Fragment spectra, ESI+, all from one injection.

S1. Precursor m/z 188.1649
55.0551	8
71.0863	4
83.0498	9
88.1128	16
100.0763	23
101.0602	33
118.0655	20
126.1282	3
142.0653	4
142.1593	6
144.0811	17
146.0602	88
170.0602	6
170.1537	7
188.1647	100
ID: C10H22NO2+; most likely C10H21NO2 as [M+H]+. No structure assigned. RT = 73 s

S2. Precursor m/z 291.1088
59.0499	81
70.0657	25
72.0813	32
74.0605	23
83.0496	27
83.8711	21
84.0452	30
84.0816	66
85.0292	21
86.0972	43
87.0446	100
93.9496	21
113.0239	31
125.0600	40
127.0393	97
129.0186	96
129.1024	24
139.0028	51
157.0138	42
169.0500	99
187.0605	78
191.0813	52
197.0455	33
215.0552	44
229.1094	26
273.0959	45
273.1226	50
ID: Formula candidates: C13H15N4O4+ (67% of fragment height). Top candidate: [M+H]+ of C13H14N4O4. If C13H15N4O4+: peaks explained: 229.1094 C12H13N4O+, 191.0813 C10H11N2O2+, 169.0500 C8H9O4+, 129.0186 C5H5O4+, 127.0393 C6H7O3+, 125.0600 C7H9O2+, 113.0239 C5H5O3+, 87.0446 C4H7O2+, 85.0292 C4H5O2+, 84.0816 C5H10N+, 84.0452 C4H6NO+, 83.0496 C5H7O+, 74.0605 C3H8NO+, 72.0813 C4H10N+, 70.0657 C4H8N+, 59.0499 C3H7O+. RT = 62 s

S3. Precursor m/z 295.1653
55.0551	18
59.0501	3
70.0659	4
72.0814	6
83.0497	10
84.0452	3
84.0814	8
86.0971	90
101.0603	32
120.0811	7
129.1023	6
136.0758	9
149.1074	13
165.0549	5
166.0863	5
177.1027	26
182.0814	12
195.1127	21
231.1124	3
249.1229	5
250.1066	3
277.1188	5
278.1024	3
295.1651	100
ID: [M+H]+ of C15H22N2O4; a weak lead is H-Leu-Tyr-OH, CC(C)CC(N)C(=O)NC(Cc1ccc(O)cc1)C(=O)O or something close to it. Class: Carboxylic acids and derivatives. A better scan would help confirm this. RT = 66 s.
Structure candidates for C15H22N2O4 [M+H]+, most likely first: 6% Ile-Tyr, CCC(C)C(N)C(=O)NC(Cc1ccc(O)cc1)C(=O)O; 4% H-Leu-Tyr-OH, CC(C)CC(N)C(=O)NC(Cc1ccc(O)cc1)C(=O)O; 90% other
Fragment ions: 55.0551 C4H7+; 70.0659 C4H8N+; 72.0814 C4H10N+; 83.0497 C5H7O+; 84.0814 C5H10N+; 86.0971 C5H12N+; 101.0603 C5H9O2+; 120.0811 C8H10N+; 129.1023 C6H13N2O+; 136.0758 C8H10NO+; 149.1074 C9H13N2+; 165.0549 C9H9O3+; 166.0863 C9H12NO2+; 177.1027 C10H13N2O+; 182.0814 C9H12NO3+; 195.1127 C10H15N2O2+; 295.1651 C15H23N2O4+ precursor

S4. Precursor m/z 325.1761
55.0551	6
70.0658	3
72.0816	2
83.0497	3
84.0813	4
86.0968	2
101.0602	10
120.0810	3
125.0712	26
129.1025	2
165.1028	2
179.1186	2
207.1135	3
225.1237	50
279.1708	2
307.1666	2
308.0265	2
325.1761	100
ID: Tentative composition C16H25N2O5+. This spectrum alone may not be enough to confirm it. RT = 76 s.
Fragment ions: 55.0551 C4H7+; 70.0658 C4H8N+; 83.0497 C5H7O+; 84.0813 C5H10N+; 86.0968 C5H12N+; 101.0602 C5H9O2+; 120.0810 C8H10N+; 125.0712 C6H9N2O+; 129.1025 C6H13N2O+; 207.1135 C11H15N2O2+; 225.1237 C11H17N2O3+; 279.1708 C15H23N2O3+ (CH2O2 lost); 307.1666 C16H23N2O4+ (H2O lost); 325.1761 C16H25N2O5+ precursor

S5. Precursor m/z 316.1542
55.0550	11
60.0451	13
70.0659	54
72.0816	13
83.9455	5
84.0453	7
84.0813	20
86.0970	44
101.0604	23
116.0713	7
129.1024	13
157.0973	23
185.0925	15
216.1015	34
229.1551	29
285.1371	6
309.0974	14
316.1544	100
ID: By mass alone: 157.0973 C7H13N2O2+, 129.1024 C6H13N2O+, 116.0713 C5H10NO2+, 101.0604 C5H9O2+, 86.0970 C5H12N+, 84.0813 C5H10N+, 72.0816 C4H10N+, 70.0659 C4H8N+, 60.0451 C2H6NO+. Commonly read as 86.0970 (leucine or isoleucine immonium), 84.0813 (lysine or pipecolate immonium), 70.0659 (proline immonium), though other structures fit. RT = 69 s

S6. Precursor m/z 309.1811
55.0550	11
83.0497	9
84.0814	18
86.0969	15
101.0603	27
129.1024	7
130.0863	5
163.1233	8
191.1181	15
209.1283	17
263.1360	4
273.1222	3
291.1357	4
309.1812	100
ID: C16H25N2O4+; most likely C16H24N2O4 as [M+H]+. No structure assigned. RT = 72 s.
Fragment ions: 55.0550 C4H7+; 83.0497 C5H7O+; 84.0814 C5H10N+; 86.0969 C5H12N+; 101.0603 C5H9O2+; 129.1024 C6H13N2O+; 130.0863 C6H12NO2+; 163.1233 C10H15N2+; 191.1181 C11H15N2O+; 209.1283 C11H17N2O2+; 309.1812 C16H25N2O4+ precursor

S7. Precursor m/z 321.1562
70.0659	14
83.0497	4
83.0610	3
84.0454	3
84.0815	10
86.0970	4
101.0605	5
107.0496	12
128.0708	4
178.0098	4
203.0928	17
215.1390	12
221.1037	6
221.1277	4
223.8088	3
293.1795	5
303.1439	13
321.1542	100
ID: By mass alone: 128.0708 C6H10NO2+, 107.0496 C7H7O+, 101.0605 C5H9O2+, 86.0970 C5H12N+, 84.0815 C5H10N+, 83.0610 C4H7N2+, 83.0497 C5H7O+, 70.0659 C4H8N+. Commonly read as 86.0970 (leucine or isoleucine immonium), 84.0815 (lysine or pipecolate immonium), 70.0659 (proline immonium), though other structures fit. RT = 75 s

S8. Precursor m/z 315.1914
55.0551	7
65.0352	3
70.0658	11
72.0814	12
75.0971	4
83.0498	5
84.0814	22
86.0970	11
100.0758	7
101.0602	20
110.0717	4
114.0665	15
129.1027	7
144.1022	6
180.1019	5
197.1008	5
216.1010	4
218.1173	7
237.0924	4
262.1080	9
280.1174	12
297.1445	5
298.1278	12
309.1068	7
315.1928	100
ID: Tentative composition C15H27N2O5+. A better scan would help confirm this. RT = 68 s.
Fragment ions: 55.0551 C4H7+; 70.0658 C4H8N+; 72.0814 C4H10N+; 83.0498 C5H7O+; 84.0814 C5H10N+; 86.0970 C5H12N+; 100.0758 C5H10NO+; 101.0602 C5H9O2+; 129.1027 C6H13N2O+; 144.1022 C7H14NO2+; 180.1019 C10H14NO2+; 218.1173 C13H16NO2+ (C2H11NO3 lost); 315.1928 C15H27N2O5+ precursor

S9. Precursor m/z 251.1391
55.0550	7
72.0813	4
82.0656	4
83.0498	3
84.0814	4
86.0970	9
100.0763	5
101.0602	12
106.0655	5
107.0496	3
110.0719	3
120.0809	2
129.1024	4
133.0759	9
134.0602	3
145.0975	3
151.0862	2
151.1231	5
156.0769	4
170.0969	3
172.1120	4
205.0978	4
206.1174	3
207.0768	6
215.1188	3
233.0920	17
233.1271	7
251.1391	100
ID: Tentative composition C13H19N2O3+. RT = 74 s.
Fragment ions: 55.0550 C4H7+; 72.0813 C4H10N+; 82.0656 C5H8N+; 83.0498 C5H7O+; 84.0814 C5H10N+; 86.0970 C5H12N+; 100.0763 C5H10NO+; 101.0602 C5H9O2+; 106.0655 C7H8N+; 107.0496 C7H7O+; 120.0809 C8H10N+; 129.1024 C6H13N2O+; 133.0759 C8H9N2+; 134.0602 C8H8NO+; 145.0975 C6H13N2O2+; 151.0862 C8H11N2O+; 151.1231 C9H15N2+; 170.0969 C12H12N+ (CH7NO3 lost); 172.1120 C12H14N+ (CH5NO3 lost); 205.0978 C11H13N2O2+ (C2H6O lost); 206.1174 C12H16NO2+ (CH3NO lost); 207.0768 C10H11N2O3+ (C3H8 lost); 215.1188 C13H15N2O+ (2 H2O lost); 251.1391 C13H19N2O3+ precursor

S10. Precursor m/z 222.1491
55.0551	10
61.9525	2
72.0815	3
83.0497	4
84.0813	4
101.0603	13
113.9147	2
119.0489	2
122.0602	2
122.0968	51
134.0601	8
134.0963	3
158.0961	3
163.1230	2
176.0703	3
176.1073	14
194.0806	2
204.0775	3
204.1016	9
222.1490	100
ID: Tentative composition C13H20NO2+. RT = 63 s.
Fragment ions: 55.0551 C4H7+; 72.0815 C4H10N+; 83.0497 C5H7O+; 84.0813 C5H10N+; 101.0603 C5H9O2+; 119.0489 C8H7O+; 122.0968 C8H12N+; 134.0601 C8H8NO+ (C5H12O lost); 134.0963 C9H12N+ (C4H8O2 lost); 158.0961 C11H12N+ (C2H8O2 lost); 176.1073 C11H14NO+ (C2H6O lost); 222.1490 C13H20NO2+ precursor

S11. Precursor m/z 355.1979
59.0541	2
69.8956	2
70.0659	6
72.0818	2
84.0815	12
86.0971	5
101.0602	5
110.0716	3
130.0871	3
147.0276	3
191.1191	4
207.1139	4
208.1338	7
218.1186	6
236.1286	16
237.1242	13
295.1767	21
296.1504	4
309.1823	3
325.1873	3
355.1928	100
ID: Formula candidates: C16H27N4O5+ (90% of fragment height). Mass differences fit CH2O to 325.1873, C2H4O2 to 295.1767. By mass alone: 130.0871 C6H12NO2+, 110.0716 C5H8N3+, 101.0602 C5H9O2+, 86.0971 C5H12N+, 84.0815 C5H10N+, 70.0659 C4H8N+. Commonly read as 110.0716 (histidine immonium), 86.0971 (leucine or isoleucine immonium), 84.0815 (lysine or pipecolate immonium), though other structures fit. RT = 73 s

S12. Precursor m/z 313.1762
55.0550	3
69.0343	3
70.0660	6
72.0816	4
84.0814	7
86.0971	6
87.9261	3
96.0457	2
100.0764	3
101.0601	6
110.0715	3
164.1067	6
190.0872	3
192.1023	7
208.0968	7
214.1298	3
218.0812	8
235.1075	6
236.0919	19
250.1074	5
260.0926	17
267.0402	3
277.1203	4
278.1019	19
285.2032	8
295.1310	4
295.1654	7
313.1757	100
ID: Mass differences fit H2O to 295.1654. By mass alone: 110.0715 C5H8N3+, 101.0601 C5H9O2+, 100.0764 C5H10NO+, 86.0971 C5H12N+, 84.0814 C5H10N+, 72.0816 C4H10N+, 69.0343 C4H5O+, 55.0550 C4H7+. Commonly read as 110.0715 (histidine immonium), 86.0971 (leucine or isoleucine immonium), 84.0814 (lysine or pipecolate immonium), though other structures fit. RT = 74 s

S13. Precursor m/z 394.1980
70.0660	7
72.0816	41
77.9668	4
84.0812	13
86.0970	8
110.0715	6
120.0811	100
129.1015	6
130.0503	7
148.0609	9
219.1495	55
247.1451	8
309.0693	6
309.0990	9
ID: C19H28N3O6+; most likely C19H27N3O6 as [M+H]+. No structure assigned. A better scan would help confirm this. RT = 76 s.
Structure candidates for C19H27N3O6 [M+H]+, most likely first: 17% Phe-Val-Glu, CC(C)C(NC(=O)C(N)Cc1ccccc1)C(=O)NC(CCC(=O)O)C(=O)O; 4% Val-Phe-Glu, CC(C)C(N)C(=O)NC(Cc1ccccc1)C(=O)NC(CCC(=O)O)C(=O)O; 79% other
Fragment ions: 70.0660 C4H8N+; 72.0816 C4H10N+; 84.0812 C5H10N+; 86.0970 C5H12N+; 110.0715 C5H8N3+; 120.0811 C8H10N+; 130.0503 C5H8NO3+; 148.0609 C5H10NO4+; 219.1495 C13H19N2O+; 247.1451 C14H19N2O2+

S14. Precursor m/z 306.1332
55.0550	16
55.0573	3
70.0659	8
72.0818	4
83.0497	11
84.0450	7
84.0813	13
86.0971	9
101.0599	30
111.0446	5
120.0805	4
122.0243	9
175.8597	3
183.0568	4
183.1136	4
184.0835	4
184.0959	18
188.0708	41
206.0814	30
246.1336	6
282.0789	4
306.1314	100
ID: Formula candidates: C16H20NO5+ (71% of fragment height). If C16H20NO5+: assigned ions: 206.0814 C11H12NO3+, 188.0708 C11H10NO2+, 122.0243 C6H4NO2+, 120.0805 C8H10N+, 111.0446 C6H7O2+, 101.0599 C5H9O2+, 86.0971 C5H12N+, 84.0813 C5H10N+, 84.0450 C4H6NO+, 83.0497 C5H7O+, 72.0818 C4H10N+, 70.0659 C4H8N+, 55.0550 C4H7+. RT = 68 s

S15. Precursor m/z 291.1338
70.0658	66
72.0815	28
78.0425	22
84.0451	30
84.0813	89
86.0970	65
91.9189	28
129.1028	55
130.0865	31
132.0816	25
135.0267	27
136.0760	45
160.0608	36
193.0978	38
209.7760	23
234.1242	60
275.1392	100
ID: Tentative composition C15H19N2O4+. RT = 74 s.
Fragment ions: 70.0658 C4H8N+; 72.0815 C4H10N+; 84.0451 C4H6NO+; 84.0813 C5H10N+; 86.0970 C5H12N+; 129.1028 C6H13N2O+; 130.0865 C6H12NO2+; 132.0816 C9H10N+; 136.0760 C8H10NO+; 160.0608 C6H10NO4+; 193.0978 C10H13N2O2+ (C5H6O2 lost)

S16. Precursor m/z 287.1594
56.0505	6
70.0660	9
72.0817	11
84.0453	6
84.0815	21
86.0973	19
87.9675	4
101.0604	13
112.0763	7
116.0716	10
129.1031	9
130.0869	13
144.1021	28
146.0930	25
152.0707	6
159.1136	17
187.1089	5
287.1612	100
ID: Tentative composition C13H23N2O5+. Class: Carboxylic acids and derivatives. RT = 60 s.
Fragment ions: 56.0505 C3H6N+; 70.0660 C4H8N+; 72.0817 C4H10N+; 84.0453 C4H6NO+; 84.0815 C5H10N+; 86.0973 C5H12N+; 101.0604 C5H9O2+; 112.0763 C6H10NO+; 116.0716 C5H10NO2+; 129.1031 C6H13N2O+; 130.0869 C6H12NO2+; 144.1021 C7H14NO2+; 152.0707 C8H10NO2+; 159.1136 C7H15N2O2+; 187.1089 C8H15N2O3+; 287.1612 C13H23N2O5+ precursor

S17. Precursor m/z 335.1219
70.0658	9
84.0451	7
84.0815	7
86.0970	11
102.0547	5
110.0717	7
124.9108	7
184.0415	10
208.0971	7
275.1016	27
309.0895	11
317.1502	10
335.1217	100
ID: Mass differences fit C2H4O2 to 275.1016. By mass alone: 110.0717 C5H8N3+, 86.0970 C5H12N+, 84.0815 C5H10N+, 84.0451 C4H6NO+, 70.0658 C4H8N+. Commonly read as 110.0717 (histidine immonium), 86.0970 (leucine or isoleucine immonium), 84.0815 (lysine or pipecolate immonium), though other structures fit. RT = 78 s

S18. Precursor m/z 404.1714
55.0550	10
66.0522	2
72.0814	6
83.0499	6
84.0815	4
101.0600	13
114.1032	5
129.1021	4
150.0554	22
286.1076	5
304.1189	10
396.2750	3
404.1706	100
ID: Tentative composition C21H26NO7+. RT = 65 s.
Fragment ions: 55.0550 C4H7+; 72.0814 C4H10N+; 83.0499 C5H7O+; 84.0815 C5H10N+; 101.0600 C5H9O2+; 150.0554 C8H8NO2+; 286.1076 C16H16NO4+; 304.1189 C16H18NO5+; 404.1706 C21H26NO7+ precursor

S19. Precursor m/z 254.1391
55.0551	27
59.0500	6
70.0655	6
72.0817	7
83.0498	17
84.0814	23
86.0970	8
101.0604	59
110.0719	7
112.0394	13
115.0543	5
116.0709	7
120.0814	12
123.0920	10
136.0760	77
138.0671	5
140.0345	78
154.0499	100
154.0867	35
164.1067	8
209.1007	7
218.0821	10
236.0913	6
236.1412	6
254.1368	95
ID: Formula candidates: C13H20NO4+ (72% of fragment height). If C13H20NO4+: assigned ions: 164.1067 C10H14NO+, 154.0867 C8H12NO2+, 154.0499 C7H8NO3+, 140.0345 C6H6NO3+, 136.0760 C8H10NO+, 120.0814 C8H10N+, 116.0709 C5H10NO2+, 115.0543 C9H7+, 112.0394 C5H6NO2+, 101.0604 C5H9O2+, 86.0970 C5H12N+, 84.0814 C5H10N+, 83.0498 C5H7O+, 72.0817 C4H10N+, 70.0655 C4H8N+, 59.0500 C3H7O+, 55.0551 C4H7+. RT = 72 s

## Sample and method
Species: Homo sapiens
MS platform: Q Exactive
Study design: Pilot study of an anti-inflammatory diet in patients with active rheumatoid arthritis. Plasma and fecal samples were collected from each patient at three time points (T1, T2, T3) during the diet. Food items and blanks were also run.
Extract: methanol-water (1:1)
Clinical group: rheumatoid arthritis
Material: feces
Method: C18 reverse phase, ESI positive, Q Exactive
Treatment: anti-inflammatory diet
Time: visit T1
Dataset: Pilot Anti-inflammatory Diet in Rheumatoid Arthritis Patients with Active Disease
Keywords: rheumatoid arthritis, diet
Accession: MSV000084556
